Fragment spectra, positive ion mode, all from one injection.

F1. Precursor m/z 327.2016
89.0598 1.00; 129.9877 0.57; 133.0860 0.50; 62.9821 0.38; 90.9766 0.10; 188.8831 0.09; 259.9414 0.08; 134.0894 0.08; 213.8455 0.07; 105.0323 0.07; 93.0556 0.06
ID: Tentatively heptaethylene glycol, OCCOCCOCCOCCOCCOCCOCCO (C14H30O8, [M+H]+). Likely class: Organooxygen compounds. It comes off at 5.6 min.
Candidates for C14H30O8 [M+H]+, with the chance of each: heptaethylene glycol, OCCOCCOCCOCCOCCOCCOCCO, p=64%; none of these, p=36%
Annotated peaks: 89.0598: C4H9O2+; 93.0556: C3H9O3+; 133.0860: C6H13O3+

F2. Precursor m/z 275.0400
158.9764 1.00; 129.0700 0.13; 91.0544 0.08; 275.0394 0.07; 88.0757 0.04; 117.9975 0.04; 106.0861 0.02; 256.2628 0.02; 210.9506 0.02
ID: Best ion formula, uncertain: C16H13Cl2+. It comes off at 5.6 min.
Annotated peaks: 91.0544: C7H7+; 129.0700: C10H9+; 158.9764: C7H5Cl2+; 275.0394: C16H13Cl2+ precursor

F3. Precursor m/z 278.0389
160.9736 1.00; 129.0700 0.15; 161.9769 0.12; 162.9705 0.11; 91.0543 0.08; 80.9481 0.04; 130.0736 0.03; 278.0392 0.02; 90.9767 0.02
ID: Reads as inorganic or metal-containing ion. It comes off at 5.8 min.

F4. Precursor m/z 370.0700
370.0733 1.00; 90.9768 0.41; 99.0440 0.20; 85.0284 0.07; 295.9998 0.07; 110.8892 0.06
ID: Candidate ion formulas, none certain: C15H17FN3O3S2+ (73% of fragment height). If right, neutral C15H16FN3O3S2, [M+H]+. Under C15H17FN3O3S2+: main product ions: 99.0440 C5H7O2+, 85.0284 C4H5O2+. It comes off at 5.8 min.

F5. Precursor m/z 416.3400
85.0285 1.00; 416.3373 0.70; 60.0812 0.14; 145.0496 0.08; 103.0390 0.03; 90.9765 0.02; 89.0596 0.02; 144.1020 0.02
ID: Fragments with one fitting formula: 85.0285 C4H5O2+, 60.0812 C3H10N+. It comes off at 5.8 min.

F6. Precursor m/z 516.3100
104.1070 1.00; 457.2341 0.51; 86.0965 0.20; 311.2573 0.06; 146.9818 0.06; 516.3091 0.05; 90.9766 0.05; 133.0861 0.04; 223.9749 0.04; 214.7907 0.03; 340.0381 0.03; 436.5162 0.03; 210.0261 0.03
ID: Fragments with one fitting formula: 104.1070 C5H14NO+, 86.0965 C5H12N+. It comes off at 5.8 min.

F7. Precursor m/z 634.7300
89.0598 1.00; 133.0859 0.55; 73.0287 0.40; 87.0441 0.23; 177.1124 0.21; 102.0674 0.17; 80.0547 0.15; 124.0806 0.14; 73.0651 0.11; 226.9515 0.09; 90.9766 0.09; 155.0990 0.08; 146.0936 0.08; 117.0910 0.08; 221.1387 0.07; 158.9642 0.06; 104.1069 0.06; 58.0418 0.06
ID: Fragments with one fitting formula: 133.0859 C6H13O3+, 117.0910 C6H13O2+, 104.1069 C5H14NO+, 89.0598 C4H9O2+, 87.0441 C4H7O2+, 73.0651 C4H9O+, 73.0287 C3H5O2+. It comes off at 6.0 min.

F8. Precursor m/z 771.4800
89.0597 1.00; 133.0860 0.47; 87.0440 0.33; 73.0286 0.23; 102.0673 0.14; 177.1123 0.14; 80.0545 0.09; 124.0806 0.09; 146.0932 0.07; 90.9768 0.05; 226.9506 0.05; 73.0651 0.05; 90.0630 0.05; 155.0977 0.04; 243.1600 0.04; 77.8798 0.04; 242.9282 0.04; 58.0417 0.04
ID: Fragments with one fitting formula: 133.0860 C6H13O3+, 89.0597 C4H9O2+, 87.0440 C4H7O2+, 73.0286 C3H5O2+. It comes off at 6.1 min.

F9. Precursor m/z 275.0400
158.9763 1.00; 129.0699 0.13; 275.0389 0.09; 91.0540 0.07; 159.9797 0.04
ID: Best ion formula, uncertain: C16H13Cl2+. It comes off at 6.1 min.
Annotated peaks: 91.0540: C7H7+; 129.0699: C10H9+; 158.9763: C7H5Cl2+; 275.0389: C16H13Cl2+ precursor

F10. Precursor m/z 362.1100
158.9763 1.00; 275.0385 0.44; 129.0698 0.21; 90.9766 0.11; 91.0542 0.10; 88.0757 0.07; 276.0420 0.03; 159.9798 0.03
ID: Fragments with one fitting formula: 129.0698 C10H9+, 91.0542 C7H7+, 88.0757 C4H10NO+. It comes off at 6.1 min.

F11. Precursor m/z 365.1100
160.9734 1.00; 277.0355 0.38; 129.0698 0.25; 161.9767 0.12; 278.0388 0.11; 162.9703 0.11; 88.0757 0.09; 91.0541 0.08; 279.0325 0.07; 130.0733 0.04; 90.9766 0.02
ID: Fragments with one fitting formula: 129.0698 C10H9+, 91.0541 C7H7+, 88.0757 C4H10NO+. It comes off at 6.1 min.

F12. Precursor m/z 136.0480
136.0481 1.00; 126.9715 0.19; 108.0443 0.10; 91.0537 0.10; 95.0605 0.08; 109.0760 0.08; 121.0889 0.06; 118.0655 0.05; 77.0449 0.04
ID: No annotation. It comes off at 6.3 min.

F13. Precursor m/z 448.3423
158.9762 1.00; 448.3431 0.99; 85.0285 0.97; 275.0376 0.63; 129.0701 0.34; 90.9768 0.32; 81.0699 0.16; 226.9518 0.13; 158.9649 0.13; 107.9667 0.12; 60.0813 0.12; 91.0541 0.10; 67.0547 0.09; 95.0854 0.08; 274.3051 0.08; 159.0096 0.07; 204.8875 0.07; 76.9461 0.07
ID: Best ion formula, uncertain: C27H46NO4+. It comes off at 6.3 min.

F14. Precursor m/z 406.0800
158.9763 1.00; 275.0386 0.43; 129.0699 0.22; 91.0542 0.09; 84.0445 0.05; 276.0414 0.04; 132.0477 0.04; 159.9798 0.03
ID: Candidate ion formulas, none certain: C15H22NO8P2+ (94% of fragment height). Fragments with one fitting formula: 129.0699 C10H9+, 91.0542 C7H7+. It comes off at 6.3 min.

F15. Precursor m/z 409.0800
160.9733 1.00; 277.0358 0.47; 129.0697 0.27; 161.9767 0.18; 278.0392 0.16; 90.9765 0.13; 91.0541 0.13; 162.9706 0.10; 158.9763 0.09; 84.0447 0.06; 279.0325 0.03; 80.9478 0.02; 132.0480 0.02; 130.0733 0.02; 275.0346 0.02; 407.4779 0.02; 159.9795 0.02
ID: Fragments with one fitting formula: 129.0697 C10H9+, 91.0541 C7H7+, 84.0447 C4H6NO+. It comes off at 6.3 min.

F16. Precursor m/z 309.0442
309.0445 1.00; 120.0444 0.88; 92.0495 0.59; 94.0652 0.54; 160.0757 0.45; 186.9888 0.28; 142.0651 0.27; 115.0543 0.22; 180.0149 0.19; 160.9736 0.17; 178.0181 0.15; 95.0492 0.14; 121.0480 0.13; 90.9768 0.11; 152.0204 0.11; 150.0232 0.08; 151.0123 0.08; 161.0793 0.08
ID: Fragments with one fitting formula: 115.0543 C9H7+, 95.0492 C6H7O+, 94.0652 C6H8N+, 92.0495 C6H6N+. It comes off at 6.4 min.

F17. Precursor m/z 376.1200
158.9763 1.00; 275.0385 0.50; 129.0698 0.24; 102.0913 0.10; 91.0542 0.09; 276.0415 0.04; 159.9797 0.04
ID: Fragments with one fitting formula: 129.0698 C10H9+, 102.0913 C5H12NO+, 91.0542 C7H7+. It comes off at 6.4 min.

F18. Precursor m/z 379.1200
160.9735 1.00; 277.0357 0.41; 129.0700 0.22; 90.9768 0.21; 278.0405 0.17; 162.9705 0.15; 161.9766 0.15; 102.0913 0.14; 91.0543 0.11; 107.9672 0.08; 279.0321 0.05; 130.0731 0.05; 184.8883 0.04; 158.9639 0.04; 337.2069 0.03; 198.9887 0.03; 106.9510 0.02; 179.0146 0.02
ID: Fragments with one fitting formula: 129.0700 C10H9+, 102.0913 C5H12NO+, 91.0543 C7H7+. It comes off at 6.4 min.

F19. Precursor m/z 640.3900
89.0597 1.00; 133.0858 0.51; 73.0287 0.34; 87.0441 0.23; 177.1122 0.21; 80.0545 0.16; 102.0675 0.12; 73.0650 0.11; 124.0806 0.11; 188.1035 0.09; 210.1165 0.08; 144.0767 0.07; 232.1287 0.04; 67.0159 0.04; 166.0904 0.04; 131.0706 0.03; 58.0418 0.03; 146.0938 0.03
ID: Fragments with one fitting formula: 144.0767 C5H10N3O2+, 133.0858 C6H13O3+, 89.0597 C4H9O2+, 87.0441 C4H7O2+, 73.0650 C4H9O+, 73.0287 C3H5O2+. It comes off at 6.5 min.

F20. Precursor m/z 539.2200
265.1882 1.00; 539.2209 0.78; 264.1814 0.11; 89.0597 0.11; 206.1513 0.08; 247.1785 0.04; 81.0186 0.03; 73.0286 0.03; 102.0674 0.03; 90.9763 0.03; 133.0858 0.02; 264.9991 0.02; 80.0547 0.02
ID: Candidate ion formulas, none certain: C20H35N4O13+ (85% of fragment height). Fragments with one fitting formula: 89.0597 C4H9O2+. It comes off at 6.5 min.

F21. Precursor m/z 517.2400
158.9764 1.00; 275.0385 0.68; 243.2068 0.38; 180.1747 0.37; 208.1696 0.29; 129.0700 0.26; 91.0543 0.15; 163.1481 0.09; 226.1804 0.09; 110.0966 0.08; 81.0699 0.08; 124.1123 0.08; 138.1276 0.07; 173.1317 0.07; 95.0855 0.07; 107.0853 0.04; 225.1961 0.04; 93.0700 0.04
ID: Fragments with one fitting formula: 173.1317 C13H17+, 163.1481 C12H19+, 138.1276 C9H16N+, 129.0700 C10H9+, 124.1123 C8H14N+, 110.0966 C7H12N+, 95.0855 C7H11+, 91.0543 C7H7+, 81.0699 C6H9+. It comes off at 6.5 min.

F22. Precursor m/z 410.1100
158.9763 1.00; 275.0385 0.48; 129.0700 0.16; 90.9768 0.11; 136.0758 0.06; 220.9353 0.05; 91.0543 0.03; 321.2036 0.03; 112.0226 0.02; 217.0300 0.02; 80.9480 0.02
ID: Fragments with one fitting formula: 136.0758 C8H10NO+, 129.0700 C10H9+. It comes off at 6.6 min.

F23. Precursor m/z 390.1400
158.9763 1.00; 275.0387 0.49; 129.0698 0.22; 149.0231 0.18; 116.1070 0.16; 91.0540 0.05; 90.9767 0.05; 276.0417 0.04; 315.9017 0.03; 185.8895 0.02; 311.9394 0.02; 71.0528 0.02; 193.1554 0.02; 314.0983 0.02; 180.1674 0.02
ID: Fragments with one fitting formula: 129.0698 C10H9+, 116.1070 C6H14NO+, 91.0540 C7H7+. It comes off at 6.8 min.

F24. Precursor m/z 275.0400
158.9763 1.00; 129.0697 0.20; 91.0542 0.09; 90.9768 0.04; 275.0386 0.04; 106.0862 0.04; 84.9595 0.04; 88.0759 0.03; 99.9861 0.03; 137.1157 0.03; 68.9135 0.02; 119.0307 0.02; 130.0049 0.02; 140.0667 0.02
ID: Best ion formula, uncertain: C16H13Cl2+. It comes off at 6.8 min.
Annotated peaks: 91.0542: C7H7+; 129.0697: C10H9+; 158.9763: C7H5Cl2+; 275.0386: C16H13Cl2+ precursor

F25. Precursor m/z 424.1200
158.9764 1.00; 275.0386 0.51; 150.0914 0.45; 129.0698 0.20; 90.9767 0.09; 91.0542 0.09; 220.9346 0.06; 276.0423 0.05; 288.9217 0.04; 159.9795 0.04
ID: Fragments with one fitting formula: 150.0914 C9H12NO+, 129.0698 C10H9+, 91.0542 C7H7+. It comes off at 7.3 min.

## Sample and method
Organism or sample type: Homo sapiens
MS platform: Q Exactive
Preparation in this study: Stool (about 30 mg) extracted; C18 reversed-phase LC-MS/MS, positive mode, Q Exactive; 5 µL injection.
Run details: method: C18 reversed-phase, positive mode, Q Exactive; material: feces; clinical group: inflammatory bowel disease
Data set: SEED - Hyperbaric
Keywords: stool
MassIVE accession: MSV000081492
